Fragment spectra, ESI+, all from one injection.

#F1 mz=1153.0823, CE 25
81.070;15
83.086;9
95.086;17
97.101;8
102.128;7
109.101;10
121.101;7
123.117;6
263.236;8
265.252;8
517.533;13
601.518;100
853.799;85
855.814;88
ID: Ion formula probably C75H142NO6+. Retention 18.4 min.
Annotated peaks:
  81.070: C6H9+
  83.086: C6H11+
  95.086: C7H11+
  97.101: C7H13+
  109.101: C8H13+
  121.101: C9H13+
  123.117: C9H15+
  263.236: C18H31O+
  265.252: C18H33O+
  517.533: C36H69O+
  853.799: C57H105O4+
  855.814: C57H107O4+

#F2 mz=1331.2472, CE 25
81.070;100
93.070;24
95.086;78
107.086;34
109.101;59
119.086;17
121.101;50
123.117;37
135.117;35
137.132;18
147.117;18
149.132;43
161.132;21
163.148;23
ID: Small ions: 163.148 C12H19+, 161.132 C12H17+, 149.132 C11H17+, 147.117 C11H15+, 137.132 C10H17+, 135.117 C10H15+, 123.117 C9H15+, 121.101 C9H13+, 119.086 C9H11+, 109.101 C8H13+, 107.086 C8H11+, 95.086 C7H11+, 93.070 C7H9+, 81.070 C6H9+. No confident formula. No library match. Retention 18.4 min.

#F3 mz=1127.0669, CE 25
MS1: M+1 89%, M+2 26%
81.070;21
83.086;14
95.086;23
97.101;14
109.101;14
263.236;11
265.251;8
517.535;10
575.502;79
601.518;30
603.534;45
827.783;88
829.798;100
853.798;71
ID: Ion formula probably C73H140NO6+. Retention 18.5 min.
Annotated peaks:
  81.070: C6H9+
  83.086: C6H11+
  95.086: C7H11+
  97.101: C7H13+
  109.101: C8H13+
  517.535: C36H69O+
  827.783: C55H103O4+
  829.798: C55H105O4+

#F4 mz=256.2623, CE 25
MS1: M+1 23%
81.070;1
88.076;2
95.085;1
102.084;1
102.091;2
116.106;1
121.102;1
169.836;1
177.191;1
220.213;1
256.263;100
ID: [M+H]+ of C16H33NO; a weak lead is Palmitamide, CCCCCCCCCCCCCCCC(N)=O or something close to it. Retention 18.5 min.
Possible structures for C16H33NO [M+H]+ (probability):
  Palmitamide, CCCCCCCCCCCCCCCC(N)=O: 29%
  none of these: 71%
Annotated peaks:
  81.070: C6H9+ (loss of C10H25NO)
  88.076: C4H10NO+ (loss of C12H24)
  95.085: C7H11+ (loss of C9H23NO)
  102.091: C5H12NO+ (loss of C11H22)
  121.102: C9H13+ (loss of C7H21NO)
  256.263: C16H34NO+ precursor

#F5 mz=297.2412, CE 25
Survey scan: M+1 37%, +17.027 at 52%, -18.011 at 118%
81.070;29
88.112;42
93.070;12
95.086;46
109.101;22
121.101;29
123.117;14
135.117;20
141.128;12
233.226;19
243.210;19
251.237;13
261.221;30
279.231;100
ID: Ion formula C18H33O3+; adduct and structure open. Retention 18.5 min.
Annotated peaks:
  81.070: C6H9+
  93.070: C7H9+
  95.086: C7H11+
  109.101: C8H13+ (loss of C10H20O3)
  121.101: C9H13+ (loss of C9H20O3)
  123.117: C9H15+ (loss of C9H18O3)
  135.117: C10H15+ (loss of C8H18O3)
  141.128: C9H17O+ (loss of C9H16O2)
  233.226: C17H29+ (loss of CH2O2 + H2O)
  251.237: C17H31O+ (loss of CH2O2)
  261.221: C18H29O+ (loss of 2 H2O)

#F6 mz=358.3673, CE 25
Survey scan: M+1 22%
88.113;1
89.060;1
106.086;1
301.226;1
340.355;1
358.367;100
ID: Ion formula probably C22H48NO2+. Retention 18.5 min.

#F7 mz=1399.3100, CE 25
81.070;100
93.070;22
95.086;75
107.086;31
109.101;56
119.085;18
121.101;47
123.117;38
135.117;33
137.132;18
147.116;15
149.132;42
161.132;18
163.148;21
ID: Small ions: 163.148 C12H19+, 161.132 C12H17+, 149.132 C11H17+, 147.116 C11H15+, 137.132 C10H17+, 135.117 C10H15+, 123.117 C9H15+, 121.101 C9H13+, 119.085 C9H11+, 109.101 C8H13+, 107.086 C8H11+, 95.086 C7H11+, 93.070 C7H9+, 81.070 C6H9+. No confident formula. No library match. Retention 18.5 min.

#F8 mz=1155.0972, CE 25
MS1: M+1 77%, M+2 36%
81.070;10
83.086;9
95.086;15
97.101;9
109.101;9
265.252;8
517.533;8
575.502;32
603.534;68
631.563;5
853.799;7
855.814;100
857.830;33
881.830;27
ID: Ion formula probably C75H144NO6+. Retention 18.6 min.
Annotated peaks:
  81.070: C6H9+
  83.086: C6H11+
  95.086: C7H11+
  97.101: C7H13+
  109.101: C8H13+
  265.252: C18H33O+
  517.533: C36H69O+
  853.799: C57H105O4+
  855.814: C57H107O4+
  857.830: C57H109O4+
  881.830: C59H109O4+

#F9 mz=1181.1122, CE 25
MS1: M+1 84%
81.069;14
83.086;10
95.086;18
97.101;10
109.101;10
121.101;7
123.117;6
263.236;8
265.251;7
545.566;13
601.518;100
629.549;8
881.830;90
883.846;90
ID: Ion formula C77H146NO6+; adduct and structure open. Retention 18.6 min.
Annotated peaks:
  81.069: C6H9+
  83.086: C6H11+
  95.086: C7H11+
  97.101: C7H13+
  109.101: C8H13+
  121.101: C9H13+
  123.117: C9H15+
  263.236: C18H31O+
  881.830: C59H109O4+
  883.846: C59H111O4+

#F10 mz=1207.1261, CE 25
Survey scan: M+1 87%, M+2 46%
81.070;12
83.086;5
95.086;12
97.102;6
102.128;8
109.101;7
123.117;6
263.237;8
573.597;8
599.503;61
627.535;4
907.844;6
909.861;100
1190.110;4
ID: Small ions: 123.117 C9H15+, 109.101 C8H13+, 102.128 C6H16N+, 97.102 C7H13+, 95.086 C7H11+, 83.086 C6H11+, 81.070 C6H9+. No confident formula. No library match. Retention 18.6 min.

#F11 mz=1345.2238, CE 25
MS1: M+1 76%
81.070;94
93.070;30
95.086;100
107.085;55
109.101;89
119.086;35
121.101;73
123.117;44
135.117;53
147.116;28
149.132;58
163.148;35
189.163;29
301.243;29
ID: Small ions: 163.148 C12H19+, 135.117 C10H15+, 123.117 C9H15+, 121.101 C9H13+, 119.086 C9H11+, 109.101 C8H13+, 107.085 C8H11+, 95.086 C7H11+, 93.070 C7H9+, 81.070 C6H9+. No confident formula. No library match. Retention 18.6 min.

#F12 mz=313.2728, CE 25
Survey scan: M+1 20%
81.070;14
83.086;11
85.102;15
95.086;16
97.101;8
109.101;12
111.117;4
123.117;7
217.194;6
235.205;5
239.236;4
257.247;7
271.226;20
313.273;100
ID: Ion formula C19H37O3+; adduct and structure open. May be an in-source fragment. Retention 18.7 min.
Annotated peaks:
  81.070: C6H9+
  83.086: C6H11+
  85.102: C6H13+
  95.086: C7H11+
  97.101: C7H13+
  109.101: C8H13+
  111.117: C8H15+
  123.117: C9H15+ (loss of C10H22O3)
  217.194: C16H25+ (loss of C3H12O3)
  235.205: C16H27O+ (loss of C3H10O2)
  257.247: C16H33O2+ (loss of C3H4O)
  313.273: C19H37O3+ precursor

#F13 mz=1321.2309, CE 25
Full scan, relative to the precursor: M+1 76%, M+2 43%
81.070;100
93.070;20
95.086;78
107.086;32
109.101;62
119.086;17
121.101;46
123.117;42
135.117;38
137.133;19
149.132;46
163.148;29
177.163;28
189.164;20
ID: Small ions: 163.148 C12H19+, 149.132 C11H17+, 137.133 C10H17+, 135.117 C10H15+, 123.117 C9H15+, 121.101 C9H13+, 119.086 C9H11+, 109.101 C8H13+, 107.086 C8H11+, 95.086 C7H11+, 93.070 C7H9+, 81.070 C6H9+. No confident formula. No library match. Retention 18.7 min.

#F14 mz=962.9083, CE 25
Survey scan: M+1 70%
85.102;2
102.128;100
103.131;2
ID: Ion formula probably C61H120NO6+. Retention 18.7 min.

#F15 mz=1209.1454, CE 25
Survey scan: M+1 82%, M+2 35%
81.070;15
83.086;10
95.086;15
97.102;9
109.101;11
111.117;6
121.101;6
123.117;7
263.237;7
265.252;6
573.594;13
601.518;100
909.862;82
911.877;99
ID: Small ions: 123.117 C9H15+, 121.101 C9H13+, 111.117 C8H15+, 109.101 C8H13+, 97.102 C7H13+, 95.086 C7H11+, 83.086 C6H11+, 81.070 C6H9+. No confident formula. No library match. Retention 18.7 min.

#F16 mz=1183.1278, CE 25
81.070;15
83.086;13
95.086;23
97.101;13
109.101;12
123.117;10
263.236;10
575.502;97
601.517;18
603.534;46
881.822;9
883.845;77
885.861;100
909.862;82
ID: Ion formula probably C77H148NO6+. Retention 18.7 min.
Annotated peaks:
  81.070: C6H9+
  83.086: C6H11+
  95.086: C7H11+
  97.101: C7H13+
  109.101: C8H13+
  123.117: C9H15+
  263.236: C18H31O+
  883.845: C59H111O4+
  885.861: C59H113O4+
  909.862: C61H113O4+

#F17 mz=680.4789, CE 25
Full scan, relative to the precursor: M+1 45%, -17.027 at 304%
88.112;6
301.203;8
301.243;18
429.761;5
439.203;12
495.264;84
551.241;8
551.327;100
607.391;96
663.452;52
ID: [M+NH4]+ of C42H63O4P; probably Tris(2,4-di-tert-butylphenyl)phosphate, CC(C)(C)c1ccc(OP(=O)(Oc2ccc(C(C)(C)C)cc2C(C)(C)C)Oc2ccc(C(C)(C)C)cc2C(C)(C)C)c(C(C)(C)C)c1 or a near isomer. Retention 18.8 min.
Possible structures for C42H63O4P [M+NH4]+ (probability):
  Tris(2,4-di-tert-butylphenyl)phosphate, CC(C)(C)c1ccc(OP(=O)(Oc2ccc(C(C)(C)C)cc2C(C)(C)C)Oc2ccc(C(C)(C)C)cc2C(C)(C)C)c(C(C)(C)C)c1: 36%
  tris(3,5-ditert-butylphenyl) phosphate, CC(C)(C)c1cc(OP(=O)(Oc2cc(C(C)(C)C)cc(C(C)(C)C)c2)Oc2cc(C(C)(C)C)cc(C(C)(C)C)c2)cc(C(C)(C)C)c1: 4%
  none of these: 60%
Annotated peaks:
  439.203: C26H32O4P+
  495.264: C30H40O4P+ (loss of C12H27N)
  551.327: C34H48O4P+ (loss of C8H19N)
  607.391: C38H56O4P+ (loss of C4H11N)
  663.452: C42H64O4P+ (loss of NH3)

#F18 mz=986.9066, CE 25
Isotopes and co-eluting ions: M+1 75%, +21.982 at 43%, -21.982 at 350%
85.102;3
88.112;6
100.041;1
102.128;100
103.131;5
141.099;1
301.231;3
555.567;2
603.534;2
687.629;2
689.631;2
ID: Ion formula probably C63H120NO6+. Retention 18.8 min.

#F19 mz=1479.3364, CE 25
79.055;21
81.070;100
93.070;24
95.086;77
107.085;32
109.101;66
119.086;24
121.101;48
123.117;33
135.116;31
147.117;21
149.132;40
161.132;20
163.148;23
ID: Small ions: 163.148 C12H19+, 161.132 C12H17+, 149.132 C11H17+, 147.117 C11H15+, 135.116 C10H15+, 123.117 C9H15+, 121.101 C9H13+, 119.086 C9H11+, 109.101 C8H13+, 107.085 C8H11+, 95.086 C7H11+, 93.070 C7H9+, 81.070 C6H9+, 79.055 C6H7+. No confident formula. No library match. Retention 18.8 min.

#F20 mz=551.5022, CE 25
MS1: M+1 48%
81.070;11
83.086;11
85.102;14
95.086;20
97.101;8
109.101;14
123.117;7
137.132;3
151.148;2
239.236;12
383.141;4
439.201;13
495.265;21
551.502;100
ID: Ion formula C35H67O4+; adduct and structure open. Likely class: Glycerolipids. Retention 18.8 min.
Annotated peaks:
  81.070: C6H9+
  83.086: C6H11+
  85.102: C6H13+
  95.086: C7H11+
  97.101: C7H13+
  109.101: C8H13+
  123.117: C9H15+
  137.132: C10H17+
  151.148: C11H19+
  551.502: C35H67O4+ precursor

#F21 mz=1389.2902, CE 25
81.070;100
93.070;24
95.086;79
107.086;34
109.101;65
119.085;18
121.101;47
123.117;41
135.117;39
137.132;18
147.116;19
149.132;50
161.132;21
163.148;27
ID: Small ions: 163.148 C12H19+, 161.132 C12H17+, 149.132 C11H17+, 147.116 C11H15+, 137.132 C10H17+, 135.117 C10H15+, 123.117 C9H15+, 121.101 C9H13+, 119.085 C9H11+, 109.101 C8H13+, 107.086 C8H11+, 95.086 C7H11+, 93.070 C7H9+, 81.070 C6H9+. No confident formula. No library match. Retention 18.8 min.

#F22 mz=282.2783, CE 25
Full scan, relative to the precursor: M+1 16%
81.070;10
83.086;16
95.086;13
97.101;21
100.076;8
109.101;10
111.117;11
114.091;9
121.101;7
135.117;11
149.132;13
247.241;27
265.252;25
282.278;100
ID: Ion formula C18H36NO+; adduct and structure open. Likely class: Fatty Acyls. Retention 18.8 min.
Annotated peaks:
  81.070: C6H9+
  83.086: C6H11+ (loss of C12H25NO)
  95.086: C7H11+ (loss of C11H25NO)
  97.101: C7H13+ (loss of C11H23NO)
  100.076: C5H10NO+ (loss of C13H26)
  109.101: C8H13+ (loss of C10H23NO)
  111.117: C8H15+ (loss of C10H21NO)
  114.091: C6H12NO+ (loss of C12H24)
  121.101: C9H13+ (loss of C9H23NO)
  135.117: C10H15+ (loss of C8H21NO)
  149.132: C11H17+ (loss of C7H19NO)
  265.252: C18H33O+ (loss of NH3)
  282.278: C18H36NO+ precursor

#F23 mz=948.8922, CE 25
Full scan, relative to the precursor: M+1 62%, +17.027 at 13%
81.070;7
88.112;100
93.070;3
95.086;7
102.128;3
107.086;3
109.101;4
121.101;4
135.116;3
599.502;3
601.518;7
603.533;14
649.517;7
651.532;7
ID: Ion formula probably C60H118NO6+. This scan alone may not settle the call. Retention 18.9 min.
Annotated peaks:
  81.070: C6H9+
  95.086: C7H11+
  109.101: C8H13+
  121.101: C9H13+

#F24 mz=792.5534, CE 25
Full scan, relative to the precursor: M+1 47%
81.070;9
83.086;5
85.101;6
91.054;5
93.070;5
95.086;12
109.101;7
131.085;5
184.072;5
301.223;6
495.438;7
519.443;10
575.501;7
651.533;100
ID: Ion formula C45H79NO8P+; adduct and structure open. Retention 18.9 min.

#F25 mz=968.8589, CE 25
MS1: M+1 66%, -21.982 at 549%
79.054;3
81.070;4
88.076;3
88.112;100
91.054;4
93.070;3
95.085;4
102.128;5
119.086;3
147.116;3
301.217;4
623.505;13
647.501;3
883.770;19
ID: Ion formula probably C60H115NNaO6+. Another ion of the same compound would help confirm this. Retention 18.9 min.
Annotated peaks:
  81.070: C6H9+
  88.112: C5H14N+
  102.128: C6H16N+
  301.217: C20H29O2+
  883.770: C55H104NaO6+ (loss of C5H11N)

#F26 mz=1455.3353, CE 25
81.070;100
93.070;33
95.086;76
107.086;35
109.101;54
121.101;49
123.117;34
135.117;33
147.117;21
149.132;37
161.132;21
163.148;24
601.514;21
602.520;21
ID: Small ions: 163.148 C12H19+, 149.132 C11H17+, 147.117 C11H15+, 135.117 C10H15+, 123.117 C9H15+, 121.101 C9H13+, 109.101 C8H13+, 107.086 C8H11+, 95.086 C7H11+, 93.070 C7H9+, 81.070 C6H9+. No confident formula. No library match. Retention 18.9 min.

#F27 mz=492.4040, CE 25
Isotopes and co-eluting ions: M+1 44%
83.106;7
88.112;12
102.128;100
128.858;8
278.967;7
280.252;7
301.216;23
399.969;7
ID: Ion formula probably C30H54NO4+. Retention 18.9 min.
Annotated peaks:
  88.112: C5H14N+
  102.128: C6H16N+

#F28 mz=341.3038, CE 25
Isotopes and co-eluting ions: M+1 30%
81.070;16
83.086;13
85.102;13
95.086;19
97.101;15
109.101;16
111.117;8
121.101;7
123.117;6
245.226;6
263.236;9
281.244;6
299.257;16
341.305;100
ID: Likely formula C21H40O3 ([M+H]+, ion C21H41O3+). Retention 18.9 min.
Annotated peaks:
  81.070: C6H9+
  83.086: C6H11+
  85.102: C6H13+
  95.086: C7H11+
  97.101: C7H13+
  109.101: C8H13+
  111.117: C8H15+
  121.101: C9H13+
  123.117: C9H15+
  245.226: C18H29+ (loss of C3H12O3)
  299.257: C18H35O3+ (loss of C3H6)
  341.305: C21H41O3+ precursor

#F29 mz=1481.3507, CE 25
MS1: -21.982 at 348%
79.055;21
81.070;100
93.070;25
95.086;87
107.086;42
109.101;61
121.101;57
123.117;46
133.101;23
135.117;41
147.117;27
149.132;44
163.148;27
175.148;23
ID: Small ions: 163.148 C12H19+, 147.117 C11H15+, 135.117 C10H15+, 133.101 C10H13+, 123.117 C9H15+, 121.101 C9H13+, 109.101 C8H13+, 107.086 C8H11+, 95.086 C7H11+, 93.070 C7H9+, 81.070 C6H9+, 79.055 C6H7+. No confident formula. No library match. Retention 18.9 min.

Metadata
Organism or sample type: Mus musculus
MS platform: Thermo Q Exactive Plus Orbitrap
Sample: method: positive mode, reversed phase C18; genotype: wild type; material: liver; treatment: 24 h fasting, no NAC; chromatography: Reversed phase; ACQUITY UPLC CSH C18 (100 x 2.1mm,1.7um)
Data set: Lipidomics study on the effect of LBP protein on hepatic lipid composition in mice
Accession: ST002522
